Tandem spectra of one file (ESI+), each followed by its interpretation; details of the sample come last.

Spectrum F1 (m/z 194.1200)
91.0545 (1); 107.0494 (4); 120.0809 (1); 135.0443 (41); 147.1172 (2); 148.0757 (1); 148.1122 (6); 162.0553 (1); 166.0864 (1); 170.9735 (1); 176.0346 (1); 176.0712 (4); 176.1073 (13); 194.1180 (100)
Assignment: Ion C11H16NO2+, likely [M+H]+ of C11H15NO2; structure open. Estimated probability 0.83. Observed at 2.0 min.
Peak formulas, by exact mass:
m/z 194.1180 precursor
m/z 176.1073 C11H14NO+ (loss of H2O)
m/z 148.1122 C10H14N+ (loss of CH2O2)
m/z 135.0443 C8H7O2+ (loss of C3H9N)
m/z 107.0494 C7H7O+ (loss of C4H9NO)

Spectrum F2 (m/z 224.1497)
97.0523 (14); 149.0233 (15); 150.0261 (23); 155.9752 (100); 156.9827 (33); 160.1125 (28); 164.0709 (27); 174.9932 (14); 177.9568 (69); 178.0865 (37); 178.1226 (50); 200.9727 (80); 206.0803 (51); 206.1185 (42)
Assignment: Ion formula probably C9H22NO5+. This ion alone may not settle the call. Observed at 2.1 min.

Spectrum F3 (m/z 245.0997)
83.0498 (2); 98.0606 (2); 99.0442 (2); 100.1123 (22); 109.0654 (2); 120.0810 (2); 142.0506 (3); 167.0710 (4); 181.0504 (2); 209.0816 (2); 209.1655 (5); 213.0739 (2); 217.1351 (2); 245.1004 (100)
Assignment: By mass alone: 120.0810 C8H10N+, 109.0654 C7H9O+, 98.0606 C5H8NO+, 83.0498 C5H7O+. No confident formula. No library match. Observed at 2.1 min.

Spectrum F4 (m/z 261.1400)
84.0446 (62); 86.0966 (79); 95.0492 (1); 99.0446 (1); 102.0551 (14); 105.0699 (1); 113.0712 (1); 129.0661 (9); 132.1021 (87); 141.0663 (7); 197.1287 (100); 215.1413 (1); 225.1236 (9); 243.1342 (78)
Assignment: By mass alone: 141.0663 C6H9N2O2+, 132.1021 C6H14NO2+, 129.0661 C5H9N2O2+, 102.0551 C4H8NO2+, 86.0966 C5H12N+, 84.0446 C4H6NO+. Commonly read as 86.0966 (leucine or isoleucine immonium), 84.0446 (glutamate or glutamine fragment), though other structures fit. No confident formula. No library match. Observed at 2.1 min.

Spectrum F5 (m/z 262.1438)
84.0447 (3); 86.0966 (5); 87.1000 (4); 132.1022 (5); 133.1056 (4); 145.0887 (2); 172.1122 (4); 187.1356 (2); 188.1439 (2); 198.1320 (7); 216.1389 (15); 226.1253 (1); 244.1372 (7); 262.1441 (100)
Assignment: Tentatively Ximoprofen, CC(C(=O)O)c1ccc(C2CCCC(=NO)C2)cc1 or a related isomer (C15H19NO3, [M+H]+). Likely class: Carboxylic acids and derivatives. Estimated probability 0.63. Observed at 2.1 min.
Peak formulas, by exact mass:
m/z 262.1441 precursor
m/z 216.1389 C14H18NO+ (loss of CH2O2)
m/z 188.1439 C13H18N+ (loss of C2H2O3)
m/z 187.1356 C13H17N+•
m/z 172.1122 C12H14N+ (loss of C3H6O3)
m/z 145.0887 C10H11N+•
m/z 132.1022 C6H14NO2+ (loss of C9H6O)
m/z 86.0966 C5H12N+ (loss of C10H8O3)
m/z 84.0447 C4H6NO+ (loss of C11H14O2)
Ranked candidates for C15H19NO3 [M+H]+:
Ximoprofen, CC(C(=O)O)c1ccc(C2CCCC(=NO)C2)cc1: 43%
CC(C)CC(NC(=O)C1Cc2ccccc21)C(=O)O: 5%
something else: 52%

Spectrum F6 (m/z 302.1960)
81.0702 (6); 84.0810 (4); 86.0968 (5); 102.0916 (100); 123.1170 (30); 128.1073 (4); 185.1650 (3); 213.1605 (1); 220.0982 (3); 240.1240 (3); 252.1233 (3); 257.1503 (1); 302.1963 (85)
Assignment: Tentatively CC1(C)CC(OC(=O)CCC(=O)O)CC(C)(C)N1CCO (C15H27NO5, [M+H]+). Estimated probability 0.54. Observed at 2.1 min.
Peak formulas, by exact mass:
m/z 302.1963 precursor
m/z 128.1073 C7H14NO+ (loss of C8H14O4)
m/z 123.1170 C9H15+ (loss of C6H13NO5)
m/z 102.0916 C5H12NO+
m/z 86.0968 C5H12N+
m/z 84.0810 C5H10N+
m/z 81.0702 C6H9+
Ranked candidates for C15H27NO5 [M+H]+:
CC1(C)CC(OC(=O)CCC(=O)O)CC(C)(C)N1CCO: 54%
CC1(C)CC(O)CC(C)(C)N1CCOC(=O)CCC(=O)O: 7%
CCON1C(C)(C)CC(OC(=O)CCC(=O)O)CC1(C)C: 3%
something else: 36%

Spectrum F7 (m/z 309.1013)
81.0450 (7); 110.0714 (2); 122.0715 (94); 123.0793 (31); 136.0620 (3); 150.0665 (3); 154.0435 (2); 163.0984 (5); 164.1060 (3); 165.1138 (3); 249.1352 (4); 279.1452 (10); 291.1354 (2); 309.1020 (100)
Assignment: Tentatively cycotiamine, CC(=C1CCOC(=O)S1)N(C=O)Cc1cnc(C)nc1N (C13H16N4O3S, [M+H]+). Estimated probability 0.53. Observed at 2.1 min.
Peak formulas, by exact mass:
m/z 309.1020 precursor
m/z 249.1352 C12H17N4O2+ (loss of COS)
m/z 163.0984 C8H11N4+ (loss of C5H6O3S)
m/z 123.0793 C6H9N3+•
m/z 122.0715 C6H8N3+ (loss of C7H9NO3S)
m/z 81.0450 C4H5N2+
Ranked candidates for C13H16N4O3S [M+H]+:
cycotiamine, CC(=C1CCOC(=O)S1)N(C=O)Cc1cnc(C)nc1N: 53%
something else: 47%

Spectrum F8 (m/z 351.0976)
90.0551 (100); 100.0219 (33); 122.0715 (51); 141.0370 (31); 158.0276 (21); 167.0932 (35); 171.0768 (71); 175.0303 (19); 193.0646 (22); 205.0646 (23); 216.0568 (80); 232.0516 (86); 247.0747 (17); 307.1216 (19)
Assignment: By mass alone: 171.0768 C7H11N2O3+, 167.0932 C7H11N4O+, 122.0715 C6H8N3+, 90.0551 C3H8NO2+. Tentative formulas, best first: C11H19N4O7S+, score 0.14. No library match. Observed at 2.1 min.

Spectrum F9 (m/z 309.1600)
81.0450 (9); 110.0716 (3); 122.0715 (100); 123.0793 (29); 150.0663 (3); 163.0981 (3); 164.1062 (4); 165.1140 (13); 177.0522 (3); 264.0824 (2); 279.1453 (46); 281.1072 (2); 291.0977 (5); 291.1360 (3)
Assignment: By mass alone: 165.1140 C8H13N4+, 122.0715 C6H8N3+, 81.0450 C4H5N2+. No confident formula. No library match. Observed at 2.2 min.

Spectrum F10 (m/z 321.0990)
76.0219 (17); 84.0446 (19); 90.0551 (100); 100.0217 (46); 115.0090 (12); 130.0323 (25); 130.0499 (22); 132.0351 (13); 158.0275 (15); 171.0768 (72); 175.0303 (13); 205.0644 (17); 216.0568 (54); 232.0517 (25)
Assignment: By mass alone: 130.0499 C5H8NO3+, 90.0551 C3H8NO2+, 84.0446 C4H6NO+. Commonly read as 84.0446 (glutamate or glutamine fragment), though other structures fit. No confident formula. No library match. Observed at 2.2 min.

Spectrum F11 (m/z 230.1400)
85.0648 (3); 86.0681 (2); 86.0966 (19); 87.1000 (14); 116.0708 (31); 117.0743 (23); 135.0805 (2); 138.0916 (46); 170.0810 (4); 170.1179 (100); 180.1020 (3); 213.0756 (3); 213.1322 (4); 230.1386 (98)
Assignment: Ion C11H20NO4+, likely [M+H]+ of C11H19NO4; structure open. Estimated probability 0.79. Observed at 2.2 min.
Peak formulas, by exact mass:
m/z 230.1386 precursor
m/z 170.1179 C9H16NO2+ (loss of C2H4O2)
m/z 138.0916 C8H12NO+ (loss of C3H8O3)
m/z 116.0708 C5H10NO2+ (loss of C6H10O2)
m/z 86.0966 C5H12N+ (loss of C6H8O4)

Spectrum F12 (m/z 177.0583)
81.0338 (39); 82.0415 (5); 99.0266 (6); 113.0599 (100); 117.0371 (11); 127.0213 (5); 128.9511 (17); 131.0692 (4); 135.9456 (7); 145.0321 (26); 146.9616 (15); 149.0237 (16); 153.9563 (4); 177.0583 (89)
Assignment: Precursor loses CH4O to 145.0321, C2H4O2 to 117.0371. Tentative formulas, best first: C7H13O3S+, score 0.87. If C7H13O3S+: main product ions: 145.0321 C6H9O2S+, 127.0213 C6H7OS+, 117.0371 C5H9OS+, 113.0599 C6H9O2+, 99.0266 C5H7S+, 81.0338 C5H5O+. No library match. Observed at 2.2 min.

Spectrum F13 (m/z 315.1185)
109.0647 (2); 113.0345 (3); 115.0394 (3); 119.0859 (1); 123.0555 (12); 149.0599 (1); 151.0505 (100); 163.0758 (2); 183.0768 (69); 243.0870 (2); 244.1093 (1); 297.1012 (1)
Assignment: Precursor loses C5H8O4 to 183.0768. Tentative formulas, best first: C13H19N2O7+, score 0.78. If right, neutral C13H18N2O7, [M+H]+. If C13H19N2O7+: fragments: 183.0768 C8H11N2O3+, 151.0505 C7H7N2O2+, 123.0555 C6H7N2O+. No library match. Observed at 2.2 min.

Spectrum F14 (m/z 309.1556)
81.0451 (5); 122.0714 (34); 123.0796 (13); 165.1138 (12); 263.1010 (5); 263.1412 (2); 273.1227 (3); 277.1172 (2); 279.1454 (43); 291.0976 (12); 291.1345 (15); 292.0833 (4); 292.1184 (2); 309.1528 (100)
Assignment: Precursor loses CH2O to 279.1454. By mass alone: 165.1138 C8H13N4+, 122.0714 C6H8N3+, 81.0451 C4H5N2+. No confident formula. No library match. Observed at 2.3 min.

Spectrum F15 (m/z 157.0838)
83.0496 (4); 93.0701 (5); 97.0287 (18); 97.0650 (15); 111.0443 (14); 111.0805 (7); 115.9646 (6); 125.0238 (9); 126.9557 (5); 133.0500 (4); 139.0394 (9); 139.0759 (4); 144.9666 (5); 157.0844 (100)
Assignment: By mass alone: 111.0443 C6H7O2+, 97.0287 C5H5O2+, 83.0496 C5H7O+. No confident formula. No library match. Observed at 2.3 min.

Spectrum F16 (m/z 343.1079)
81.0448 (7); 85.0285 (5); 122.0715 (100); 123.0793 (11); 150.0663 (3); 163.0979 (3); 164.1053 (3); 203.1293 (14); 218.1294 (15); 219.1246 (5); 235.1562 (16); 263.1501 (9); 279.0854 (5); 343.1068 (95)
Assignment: By mass alone: 122.0715 C6H8N3+, 85.0285 C4H5O2+, 81.0448 C4H5N2+. Tentative formulas, best first: C13H19N4O5S+, score 0.12. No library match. Observed at 2.3 min.

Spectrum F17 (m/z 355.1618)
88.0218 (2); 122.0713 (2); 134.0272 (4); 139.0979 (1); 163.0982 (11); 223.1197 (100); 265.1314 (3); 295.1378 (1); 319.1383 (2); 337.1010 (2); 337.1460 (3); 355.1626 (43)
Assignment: Ion formula probably C15H23N4O6+. Estimated probability 0.61. Observed at 2.3 min.
Peak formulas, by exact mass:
m/z 355.1626 precursor
m/z 223.1197 C10H15N4O2+ (loss of C5H8O4)
m/z 163.0982 C8H11N4+ (loss of C7H12O6)

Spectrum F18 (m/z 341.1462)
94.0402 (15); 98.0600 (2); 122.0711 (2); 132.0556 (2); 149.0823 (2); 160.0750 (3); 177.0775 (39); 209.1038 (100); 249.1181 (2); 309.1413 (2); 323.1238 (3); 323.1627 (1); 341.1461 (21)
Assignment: Precursor loses C5H8O4 to 209.1038. Tentative formulas, best first: C14H21N4O6+, score 0.73. If right, neutral C14H20N4O6, [M+H]+. If C14H21N4O6+: fragment formulas: 209.1038 C9H13N4O2+, 177.0775 C8H9N4O+, 94.0402 C4H4N3+. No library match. Observed at 2.3 min.

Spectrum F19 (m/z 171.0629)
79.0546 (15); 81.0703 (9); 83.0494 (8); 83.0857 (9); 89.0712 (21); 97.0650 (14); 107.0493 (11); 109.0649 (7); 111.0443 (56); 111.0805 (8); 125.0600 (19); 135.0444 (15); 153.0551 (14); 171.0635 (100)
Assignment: Ion C6H12NaO4+, likely [M+Na]+ of C6H12O4; structure open. Observed at 2.4 min.

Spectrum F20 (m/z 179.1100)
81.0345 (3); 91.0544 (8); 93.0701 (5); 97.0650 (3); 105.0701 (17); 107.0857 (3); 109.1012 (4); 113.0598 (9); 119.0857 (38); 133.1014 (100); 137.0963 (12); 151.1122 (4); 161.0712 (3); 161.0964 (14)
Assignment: No confident formula. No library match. Observed at 2.4 min.

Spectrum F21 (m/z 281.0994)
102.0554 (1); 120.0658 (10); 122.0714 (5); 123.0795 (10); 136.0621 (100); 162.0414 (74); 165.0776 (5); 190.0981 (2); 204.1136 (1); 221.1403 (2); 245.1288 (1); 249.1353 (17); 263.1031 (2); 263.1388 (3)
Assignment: Tentatively 3-hydroxy-2-(7H-purin-6-ylcarbamoylamino)butanoic acid, CC(O)C(NC(=O)Nc1ncnc2nc[nH]c12)C(=O)O (C10H12N6O4, [M+H]+). Estimated probability 0.65. Observed at 2.4 min.
Peak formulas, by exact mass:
m/z 165.0776 C7H9N4O+ (loss of C3H4N2O3)
m/z 162.0414 C6H4N5O+ (loss of C4H9NO3)
m/z 136.0621 C5H6N5+ (loss of C5H7NO4)
m/z 122.0714 C6H8N3+ (loss of C4H5N3O4)
m/z 120.0658 C4H10NO3+ (loss of C6H3N5O)
Ranked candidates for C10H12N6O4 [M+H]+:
3-hydroxy-2-(7H-purin-6-ylcarbamoylamino)butanoic acid, CC(O)C(NC(=O)Nc1ncnc2nc[nH]c12)C(=O)O: 65%
something else: 35%

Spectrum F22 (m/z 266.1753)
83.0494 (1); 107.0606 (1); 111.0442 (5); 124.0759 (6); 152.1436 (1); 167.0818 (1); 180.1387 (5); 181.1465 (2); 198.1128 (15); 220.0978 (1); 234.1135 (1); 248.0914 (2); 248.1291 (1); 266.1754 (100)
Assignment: Ion formula probably C15H24NO3+. Estimated probability 0.65. Observed at 2.4 min.
Peak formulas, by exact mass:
m/z 266.1754 precursor
m/z 198.1128 C10H16NO3+ (loss of C5H8)
m/z 180.1387 C11H18NO+ (loss of C4H6O2)
m/z 152.1436 C10H18N+ (loss of C5H6O3)
m/z 124.0759 C7H10NO+ (loss of C8H14O2)
m/z 111.0442 C6H7O2+ (loss of C9H17NO)
m/z 83.0494 C5H7O+ (loss of C10H17NO2)

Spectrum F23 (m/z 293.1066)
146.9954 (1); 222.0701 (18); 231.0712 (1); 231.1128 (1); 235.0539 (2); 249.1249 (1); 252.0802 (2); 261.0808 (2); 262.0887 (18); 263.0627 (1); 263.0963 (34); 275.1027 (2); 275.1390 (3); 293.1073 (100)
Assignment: Precursor loses CH2O to 263.0963. Tentative formulas, best first: C13H17N4O2S+, score 0.80. If right, neutral C13H16N4O2S, [M+H]+. If C13H17N4O2S+: fragment formulas: 263.0963 C12H15N4OS+, 261.0808 C12H13N4OS+, 252.0802 C11H14N3O2S+, 235.0539 C11H11N2O2S+, 231.1128 C13H15N2O2+, 222.0701 C10H12N3OS+. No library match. Observed at 2.4 min.

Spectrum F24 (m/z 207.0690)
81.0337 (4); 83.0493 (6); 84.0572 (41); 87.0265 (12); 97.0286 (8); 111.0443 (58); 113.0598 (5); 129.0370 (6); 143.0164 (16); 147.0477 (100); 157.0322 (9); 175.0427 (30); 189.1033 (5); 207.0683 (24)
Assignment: Ion C8H15O4S+, likely [M+H]+ of C8H14O4S; structure open. Estimated probability 0.89. Observed at 2.4 min.
Peak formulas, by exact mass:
m/z 207.0683 precursor
m/z 175.0427 C7H11O3S+ (loss of CH4O)
m/z 157.0322 C7H9O2S+ (loss of CH6O2)
m/z 147.0477 C6H11O2S+ (loss of C2H4O2)
m/z 143.0164 C6H7O2S+ (loss of C2H8O2)
m/z 129.0370 C6H9OS+ (loss of C2H6O3)
m/z 113.0598 C6H9O2+ (loss of C2H6O2S)
m/z 111.0443 C6H7O2+ (loss of C2H8O2S)
m/z 97.0286 C5H5O2+ (loss of C3H10O2S)
m/z 87.0265 C4H7S+ (loss of C4H8O4)
m/z 83.0493 C5H7O+ (loss of C3H8O3S)
m/z 81.0337 C5H5O+ (loss of C3H10O3S)

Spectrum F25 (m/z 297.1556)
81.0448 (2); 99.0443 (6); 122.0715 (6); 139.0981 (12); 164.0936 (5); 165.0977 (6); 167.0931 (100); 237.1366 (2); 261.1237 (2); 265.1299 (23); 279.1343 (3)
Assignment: Precursor loses CH4O to 265.1299. By mass alone: 167.0931 C7H11N4O+, 139.0981 C6H11N4+, 122.0715 C6H8N3+, 99.0443 C5H7O2+. Tentative formulas, best first: C13H21N4O4+, score 0.44. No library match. Observed at 2.4 min.

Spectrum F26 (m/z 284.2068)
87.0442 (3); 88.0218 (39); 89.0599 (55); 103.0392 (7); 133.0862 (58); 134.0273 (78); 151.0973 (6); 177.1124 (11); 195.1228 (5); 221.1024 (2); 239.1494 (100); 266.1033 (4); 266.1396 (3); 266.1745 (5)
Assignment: Tentatively 3,6,9,12,15-Pentaoxaheptadecan-1-ol, CCOCCOCCOCCOCCOCCO (C12H26O6, [M+NH4]+). Likely class: Organooxygen compounds. Estimated probability 0.51. Observed at 2.4 min.
Peak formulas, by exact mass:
m/z 239.1494 C10H23O6+ (loss of C2H7N)
m/z 195.1228 C8H19O5+ (loss of C4H11NO)
m/z 151.0973 C6H15O4+ (loss of C6H15NO2)
m/z 133.0862 C6H13O3+ (loss of C6H17NO3)
m/z 103.0392 C4H7O3+ (loss of C8H23NO3)
m/z 89.0599 C4H9O2+ (loss of C8H21NO4)
Ranked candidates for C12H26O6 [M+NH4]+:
3,6,9,12,15-Pentaoxaheptadecan-1-ol, CCOCCOCCOCCOCCOCCO: 51%
something else: 49%

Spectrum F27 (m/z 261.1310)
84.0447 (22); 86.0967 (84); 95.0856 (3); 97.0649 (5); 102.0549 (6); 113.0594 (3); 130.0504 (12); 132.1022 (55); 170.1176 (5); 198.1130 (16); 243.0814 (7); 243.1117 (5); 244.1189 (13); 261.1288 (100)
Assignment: By mass alone: 170.1176 C9H16NO2+, 132.1022 C6H14NO2+, 102.0549 C4H8NO2+, 97.0649 C6H9O+, 86.0967 C5H12N+, 84.0447 C4H6NO+. Commonly read as 86.0967 (leucine or isoleucine immonium), 84.0447 (glutamate or glutamine fragment), though other structures fit. No confident formula. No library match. Observed at 2.5 min.

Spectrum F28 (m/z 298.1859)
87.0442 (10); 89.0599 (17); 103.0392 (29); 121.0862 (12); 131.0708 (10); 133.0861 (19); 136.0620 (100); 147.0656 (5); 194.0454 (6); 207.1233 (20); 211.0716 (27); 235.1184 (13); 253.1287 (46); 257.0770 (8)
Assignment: Ion C12H28NO7+, likely [M+NH4]+ of C12H24O7; structure open. A better scan would help confirm this. Estimated probability 0.73. Observed at 2.5 min.
Peak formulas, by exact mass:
m/z 253.1287 C10H21O7+ (loss of C2H7N)
m/z 235.1184 C10H19O6+ (loss of C2H9NO)
m/z 207.1233 C9H19O5+ (loss of C3H9NO2)
m/z 147.0656 C6H11O4+ (loss of C6H17NO3)
m/z 133.0861 C6H13O3+ (loss of C6H15NO4)
m/z 131.0708 C6H11O3+ (loss of C6H17NO4)
m/z 121.0862 C5H13O3+ (loss of C7H15NO4)
m/z 103.0392 C4H7O3+ (loss of C8H21NO4)
m/z 89.0599 C4H9O2+
m/z 87.0442 C4H7O2+
Ranked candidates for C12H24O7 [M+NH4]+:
CCOC(=O)COCCOCCOCCOCCO: 21%
something else: 79%

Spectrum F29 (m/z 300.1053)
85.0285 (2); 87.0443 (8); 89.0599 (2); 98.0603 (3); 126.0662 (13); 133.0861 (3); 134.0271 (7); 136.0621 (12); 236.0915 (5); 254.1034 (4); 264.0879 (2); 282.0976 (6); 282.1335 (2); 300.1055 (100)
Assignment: By mass alone: 136.0621 C5H6N5+, 133.0861 C6H13O3+, 126.0662 C5H8N3O+, 98.0603 C5H8NO+, 89.0599 C4H9O2+, 87.0443 C4H7O2+, 85.0285 C4H5O2+. Commonly read as 136.0621 (protonated adenine), 133.0861 (polyethylene glycol unit), 89.0599 (polyethylene glycol unit), though other structures fit. No confident formula. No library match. Observed at 2.5 min.

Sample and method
Organism: Pseudo-nitzschia delicatissima
MS platform: Q-Exactive
Run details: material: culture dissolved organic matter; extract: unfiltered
Study: Pseudonitzschia Metabolomes
